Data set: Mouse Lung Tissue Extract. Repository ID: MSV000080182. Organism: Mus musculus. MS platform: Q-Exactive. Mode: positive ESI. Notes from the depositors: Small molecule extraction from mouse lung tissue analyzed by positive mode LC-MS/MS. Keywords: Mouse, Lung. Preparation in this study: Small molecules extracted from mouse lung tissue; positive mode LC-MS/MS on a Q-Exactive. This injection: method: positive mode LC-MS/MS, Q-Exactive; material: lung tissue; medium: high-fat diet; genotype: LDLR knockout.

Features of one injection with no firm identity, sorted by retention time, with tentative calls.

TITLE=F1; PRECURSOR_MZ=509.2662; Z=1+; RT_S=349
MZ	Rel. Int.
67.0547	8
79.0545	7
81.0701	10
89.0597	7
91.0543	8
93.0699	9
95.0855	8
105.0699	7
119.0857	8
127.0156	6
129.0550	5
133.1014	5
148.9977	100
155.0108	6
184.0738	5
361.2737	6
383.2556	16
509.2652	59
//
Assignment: Likely formula C25H43O7P ([M+Na]+, ion C25H43NaO7P+). Confidence 0.88.
Possible structures for C25H43O7P [M+Na]+ (probability): CCCCCC=CCC=CCC=CCC=CCCCC(=O)OCC(O)COP(=O)(O)OCC (in silico), p=16% | none of these, p=84%
Peaks: 67.0547 C5H7+ | 79.0545 C6H7+ | 81.0701 C6H9+ | 91.0543 C7H7+ | 93.0699 C7H9+ | 95.0855 C7H11+ | 105.0699 C8H9+ | 119.0857 C9H11+ | 129.0550 C6H9O3+ | 133.1014 C10H13+ | 148.9977 C2H7NaO4P+ | 509.2652 C25H43NaO7P+ precursor

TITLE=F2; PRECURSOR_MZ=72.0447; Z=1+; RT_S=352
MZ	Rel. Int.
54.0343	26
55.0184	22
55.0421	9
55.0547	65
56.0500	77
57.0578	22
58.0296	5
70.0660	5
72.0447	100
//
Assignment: The ion is C3H6NO+. This scan alone may not settle the call.

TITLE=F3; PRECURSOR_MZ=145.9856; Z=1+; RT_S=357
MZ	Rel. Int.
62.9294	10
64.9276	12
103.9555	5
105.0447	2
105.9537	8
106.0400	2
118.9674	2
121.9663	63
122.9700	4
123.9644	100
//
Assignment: Likely inorganic or metal-containing ion. Confidence 0.80.

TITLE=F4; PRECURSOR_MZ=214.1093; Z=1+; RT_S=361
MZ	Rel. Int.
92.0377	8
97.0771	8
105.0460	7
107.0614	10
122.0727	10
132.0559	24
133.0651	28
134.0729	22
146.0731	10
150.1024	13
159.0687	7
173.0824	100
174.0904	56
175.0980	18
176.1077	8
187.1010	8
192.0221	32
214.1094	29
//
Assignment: Tentative composition C11H12N5+. Confidence 0.58.
Peaks: 97.0771 C5H9N2+ | 105.0460 C6H5N2+ | 107.0614 C6H7N2+ | 132.0559 C7H6N3+ | 173.0824 C9H9N4+ | 174.0904 C9H10N4+• | 175.0980 C9H11N4+ | 214.1094 C11H12N5+ precursor

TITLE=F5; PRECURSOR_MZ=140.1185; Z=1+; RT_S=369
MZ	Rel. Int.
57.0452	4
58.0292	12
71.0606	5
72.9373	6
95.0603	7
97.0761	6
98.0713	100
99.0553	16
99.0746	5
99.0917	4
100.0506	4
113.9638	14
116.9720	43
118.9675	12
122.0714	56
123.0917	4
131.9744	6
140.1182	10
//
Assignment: Likely formula C7H13N3 ([M+H]+, ion C7H14N3+).

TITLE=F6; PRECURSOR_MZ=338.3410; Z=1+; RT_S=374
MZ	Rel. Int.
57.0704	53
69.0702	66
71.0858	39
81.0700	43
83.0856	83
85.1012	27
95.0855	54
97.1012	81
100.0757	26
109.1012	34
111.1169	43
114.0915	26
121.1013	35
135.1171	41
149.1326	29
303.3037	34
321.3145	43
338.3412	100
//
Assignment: Likely formula C22H43NO ([M+H]+, ion C22H44NO+). Confidence 0.95.
Peaks: 57.0704 C4H9+ | 69.0702 C5H9+ | 71.0858 C5H11+ | 81.0700 C6H9+ | 83.0856 C6H11+ | 85.1012 C6H13+ | 95.0855 C7H11+ | 97.1012 C7H13+ | 100.0757 C5H10NO+ | 109.1012 C8H13+ | 111.1169 C8H15+ | 114.0915 C6H12NO+ | 121.1013 C9H13+ | 135.1171 C10H15+ | 149.1326 C11H17+ | 303.3037 C22H39+ | 321.3145 C22H41O+ | 338.3412 C22H44NO+ precursor

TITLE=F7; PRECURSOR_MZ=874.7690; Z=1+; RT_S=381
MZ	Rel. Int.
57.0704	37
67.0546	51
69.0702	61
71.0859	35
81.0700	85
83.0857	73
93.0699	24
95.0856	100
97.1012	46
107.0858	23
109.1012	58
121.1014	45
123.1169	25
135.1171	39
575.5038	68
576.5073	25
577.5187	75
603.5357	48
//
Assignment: Low-mass fragments fit 135.1171 C10H15+, 123.1169 C9H15+, 121.1014 C9H13+, 109.1012 C8H13+, 107.0858 C8H11+, 97.1012 C7H13+, 95.0856 C7H11+, 93.0699 C7H9+, 83.0857 C6H11+, 81.0700 C6H9+, 71.0859 C5H11+, 69.0702 C5H9+, 67.0546 C5H7+, 57.0704 C4H9+. No confident formula. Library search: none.

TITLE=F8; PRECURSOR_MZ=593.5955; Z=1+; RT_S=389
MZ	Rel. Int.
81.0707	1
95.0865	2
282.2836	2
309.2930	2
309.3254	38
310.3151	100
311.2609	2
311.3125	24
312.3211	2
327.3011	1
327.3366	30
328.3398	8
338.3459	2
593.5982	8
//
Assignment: Tentative composition C38H77N2O2+. This spectrum alone may not be enough to confirm it. Some main peaks are unassigned, so the spectrum may be mixed.

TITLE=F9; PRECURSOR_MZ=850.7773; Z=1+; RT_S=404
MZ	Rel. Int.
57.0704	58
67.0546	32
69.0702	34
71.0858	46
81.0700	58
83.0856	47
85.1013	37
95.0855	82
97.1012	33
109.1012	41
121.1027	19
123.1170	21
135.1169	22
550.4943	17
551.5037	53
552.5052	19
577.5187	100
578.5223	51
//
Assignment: Tentative composition C53H102NO6+.

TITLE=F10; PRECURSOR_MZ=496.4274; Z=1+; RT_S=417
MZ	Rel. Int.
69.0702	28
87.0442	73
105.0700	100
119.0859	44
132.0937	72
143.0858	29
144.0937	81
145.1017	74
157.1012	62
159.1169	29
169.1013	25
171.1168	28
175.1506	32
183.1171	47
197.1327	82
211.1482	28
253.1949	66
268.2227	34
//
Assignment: Low-mass fragments fit 171.1168 C13H15+, 169.1013 C13H13+, 159.1169 C12H15+, 157.1012 C12H13+, 145.1017 C11H13+, 143.0858 C11H11+, 119.0859 C9H11+, 105.0700 C8H9+, 87.0442 C4H7O2+, 69.0702 C5H9+. No confident formula. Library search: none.

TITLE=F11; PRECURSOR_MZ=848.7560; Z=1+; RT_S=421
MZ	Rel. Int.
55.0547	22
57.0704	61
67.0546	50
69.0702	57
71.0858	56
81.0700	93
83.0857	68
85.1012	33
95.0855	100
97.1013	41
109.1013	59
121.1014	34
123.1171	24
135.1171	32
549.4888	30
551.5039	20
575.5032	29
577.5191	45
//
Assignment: Low-mass fragments fit 135.1171 C10H15+, 123.1171 C9H15+, 121.1014 C9H13+, 109.1013 C8H13+, 97.1013 C7H13+, 95.0855 C7H11+, 85.1012 C6H13+, 83.0857 C6H11+, 81.0700 C6H9+, 71.0858 C5H11+, 69.0702 C5H9+, 67.0546 C5H7+, 57.0704 C4H9+, 55.0547 C4H7+. No confident formula. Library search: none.

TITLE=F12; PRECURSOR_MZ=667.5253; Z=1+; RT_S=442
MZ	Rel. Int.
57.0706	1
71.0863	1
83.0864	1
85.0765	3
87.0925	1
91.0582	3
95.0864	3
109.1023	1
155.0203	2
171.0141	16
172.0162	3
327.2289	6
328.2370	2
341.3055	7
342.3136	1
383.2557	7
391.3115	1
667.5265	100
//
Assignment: Low-mass fragments fit 109.1023 C8H13+, 95.0864 C7H11+, 87.0925 C4H11N2+, 85.0765 C4H9N2+, 83.0864 C6H11+, 71.0863 C5H11+, 57.0706 C4H9+. No confident formula. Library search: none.

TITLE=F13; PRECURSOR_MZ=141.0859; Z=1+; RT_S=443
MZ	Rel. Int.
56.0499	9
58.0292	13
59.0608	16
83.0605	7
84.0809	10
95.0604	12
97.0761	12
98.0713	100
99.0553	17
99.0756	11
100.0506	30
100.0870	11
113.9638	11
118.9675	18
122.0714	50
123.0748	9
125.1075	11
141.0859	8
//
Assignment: No confident formula. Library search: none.

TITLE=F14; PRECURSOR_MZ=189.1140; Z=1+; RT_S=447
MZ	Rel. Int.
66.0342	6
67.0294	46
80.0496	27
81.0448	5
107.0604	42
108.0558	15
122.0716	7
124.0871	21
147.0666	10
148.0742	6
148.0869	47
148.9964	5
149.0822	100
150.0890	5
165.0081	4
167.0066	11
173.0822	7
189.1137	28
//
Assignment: Tentative composition C10H13N4+. Confidence 0.69.
Peaks: 66.0342 C4H4N+ | 67.0294 C3H3N2+ | 80.0496 C5H6N+ | 81.0448 C4H5N2+ | 107.0604 C6H7N2+ | 108.0558 C5H6N3+ | 122.0716 C6H8N3+ | 124.0871 C6H10N3+ | 147.0666 C7H7N4+ | 148.0869 C8H10N3+ | 149.0822 C7H9N4+ | 173.0822 C9H9N4+ | 189.1137 C10H13N4+ precursor

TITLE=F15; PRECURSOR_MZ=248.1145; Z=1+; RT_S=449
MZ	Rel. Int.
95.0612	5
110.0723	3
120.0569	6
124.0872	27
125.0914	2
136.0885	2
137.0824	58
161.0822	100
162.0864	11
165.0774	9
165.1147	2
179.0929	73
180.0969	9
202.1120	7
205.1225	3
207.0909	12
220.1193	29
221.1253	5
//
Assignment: Tentative composition C11H14N5O2+. Confidence 0.61.
Peaks: 95.0612 C5H7N2+ | 124.0872 C6H10N3+ | 137.0824 C6H9N4+ | 161.0822 C8H9N4+ | 165.0774 C7H9N4O+ | 179.0929 C8H11N4O+ | 220.1193 C10H14N5O+

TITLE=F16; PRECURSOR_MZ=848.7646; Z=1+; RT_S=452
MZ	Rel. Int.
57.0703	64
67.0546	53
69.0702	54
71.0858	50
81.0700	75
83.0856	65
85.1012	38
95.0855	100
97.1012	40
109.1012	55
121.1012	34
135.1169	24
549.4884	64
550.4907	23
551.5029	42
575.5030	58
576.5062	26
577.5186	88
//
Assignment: Likely formula C53H98O6 ([M+NH4]+, ion C53H102NO6+). This scan alone may not settle the call. Confidence 0.89.
Peaks: 57.0703 C4H9+ | 67.0546 C5H7+ | 69.0702 C5H9+ | 71.0858 C5H11+ | 81.0700 C6H9+ | 83.0856 C6H11+ | 85.1012 C6H13+ | 95.0855 C7H11+ | 97.1012 C7H13+ | 109.1012 C8H13+ | 121.1012 C9H13+ | 135.1169 C10H15+ | 549.4884 C35H65O4+ | 551.5029 C35H67O4+ | 575.5030 C37H67O4+ | 577.5186 C37H69O4+

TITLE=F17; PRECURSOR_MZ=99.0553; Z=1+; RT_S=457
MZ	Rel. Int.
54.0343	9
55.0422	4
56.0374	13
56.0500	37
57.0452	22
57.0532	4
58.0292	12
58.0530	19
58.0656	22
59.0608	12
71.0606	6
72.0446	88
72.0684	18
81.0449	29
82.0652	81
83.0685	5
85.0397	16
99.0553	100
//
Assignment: Likely formula C4H6N2O ([M+H]+, ion C4H7N2O+). Confidence 0.90.
Peaks: 54.0343 C3H4N+ | 56.0500 C3H6N+ | 57.0452 C2H5N2+ | 58.0292 C2H4NO+ | 71.0606 C3H7N2+ | 72.0446 C3H6NO+ | 81.0449 C4H5N2+ | 85.0397 C3H5N2O+ | 99.0553 C4H7N2O+ precursor

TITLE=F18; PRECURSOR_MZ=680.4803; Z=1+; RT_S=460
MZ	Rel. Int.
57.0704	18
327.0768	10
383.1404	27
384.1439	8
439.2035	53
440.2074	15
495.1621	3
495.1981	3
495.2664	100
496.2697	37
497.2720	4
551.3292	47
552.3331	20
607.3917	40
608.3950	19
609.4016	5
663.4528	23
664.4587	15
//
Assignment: Likely Tris(2,4-di-tert-butylphenyl)phosphate, CC(C)(C)c1ccc(OP(=O)(Oc2ccc(C(C)(C)C)cc2C(C)(C)C)Oc2ccc(C(C)(C)C)cc2C(C)(C)C)c(C(C)(C)C)c1 (C42H63O4P, [M+NH4]+). Confidence 0.86.
Possible structures for C42H63O4P [M+NH4]+ (probability): Tris(2,4-di-tert-butylphenyl)phosphate, CC(C)(C)c1ccc(OP(=O)(Oc2ccc(C(C)(C)C)cc2C(C)(C)C)Oc2ccc(C(C)(C)C)cc2C(C)(C)C)c(C(C)(C)C)c1, p=86% | none of these, p=14%
Peaks: 57.0704 C4H9+ (piece *C(C)(C)C) | 327.0768 C18H16O4P+ | 383.1404 C22H24O4P+ | 439.2035 C26H32O4P+ | 495.2664 C30H40O4P+ | 551.3292 C34H48O4P+ | 607.3917 C38H56O4P+ | 663.4528 C42H64O4P+ | 664.4587 C42H65O4P+•

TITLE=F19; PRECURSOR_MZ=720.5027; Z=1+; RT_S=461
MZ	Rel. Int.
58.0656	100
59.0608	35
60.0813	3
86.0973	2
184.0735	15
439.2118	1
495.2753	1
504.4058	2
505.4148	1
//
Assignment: Low-mass fragments fit 59.0608 C2H7N2+, 58.0656 C3H8N+. No confident formula. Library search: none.

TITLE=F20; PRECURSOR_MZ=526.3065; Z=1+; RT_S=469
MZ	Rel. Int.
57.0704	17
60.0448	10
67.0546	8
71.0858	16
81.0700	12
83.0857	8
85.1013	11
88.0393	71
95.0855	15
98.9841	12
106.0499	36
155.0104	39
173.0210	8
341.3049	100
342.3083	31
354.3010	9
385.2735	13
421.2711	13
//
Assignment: Low-mass fragments fit 106.0499 C3H8NO3+, 95.0855 C7H11+, 88.0393 C3H6NO2+, 85.1013 C6H13+, 83.0857 C6H11+, 81.0700 C6H9+, 71.0858 C5H11+, 67.0546 C5H7+, 60.0448 C2H6NO+, 57.0704 C4H9+. No confident formula. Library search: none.

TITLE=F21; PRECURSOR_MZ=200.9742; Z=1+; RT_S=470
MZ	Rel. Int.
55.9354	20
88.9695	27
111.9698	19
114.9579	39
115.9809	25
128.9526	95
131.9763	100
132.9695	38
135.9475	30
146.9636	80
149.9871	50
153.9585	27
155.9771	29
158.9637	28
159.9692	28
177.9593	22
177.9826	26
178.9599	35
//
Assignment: Likely inorganic or metal-containing ion. Confidence 0.80.

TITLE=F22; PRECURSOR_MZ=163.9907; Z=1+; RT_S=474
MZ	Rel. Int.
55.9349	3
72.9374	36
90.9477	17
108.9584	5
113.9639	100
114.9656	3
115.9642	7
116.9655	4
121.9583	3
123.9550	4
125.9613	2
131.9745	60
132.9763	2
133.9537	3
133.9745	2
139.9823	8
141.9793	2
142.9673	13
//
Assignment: Likely inorganic or metal-containing ion. Confidence 0.80.

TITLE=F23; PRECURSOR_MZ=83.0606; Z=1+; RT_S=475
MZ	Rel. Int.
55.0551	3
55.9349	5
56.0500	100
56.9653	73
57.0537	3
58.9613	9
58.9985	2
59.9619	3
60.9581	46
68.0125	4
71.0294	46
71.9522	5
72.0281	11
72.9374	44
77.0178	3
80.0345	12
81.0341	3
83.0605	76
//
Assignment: The ion is C4H7N2+. This scan alone may not settle the call. Some main peaks are unassigned, so the spectrum may be mixed.

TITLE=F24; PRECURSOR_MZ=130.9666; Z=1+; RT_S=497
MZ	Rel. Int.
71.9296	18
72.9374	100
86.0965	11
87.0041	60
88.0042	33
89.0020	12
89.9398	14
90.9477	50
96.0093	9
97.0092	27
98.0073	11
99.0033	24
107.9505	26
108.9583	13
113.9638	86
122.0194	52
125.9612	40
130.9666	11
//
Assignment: Probably not a sample metabolite as such: iron adduct ion, FeC2H5NO2+. Confidence 0.97.

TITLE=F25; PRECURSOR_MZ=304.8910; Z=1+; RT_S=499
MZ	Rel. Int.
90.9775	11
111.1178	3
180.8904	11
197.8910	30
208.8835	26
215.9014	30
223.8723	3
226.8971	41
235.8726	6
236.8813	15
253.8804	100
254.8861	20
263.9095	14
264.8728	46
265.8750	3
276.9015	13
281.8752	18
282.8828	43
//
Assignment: Likely inorganic or metal-containing ion. Confidence 0.80.
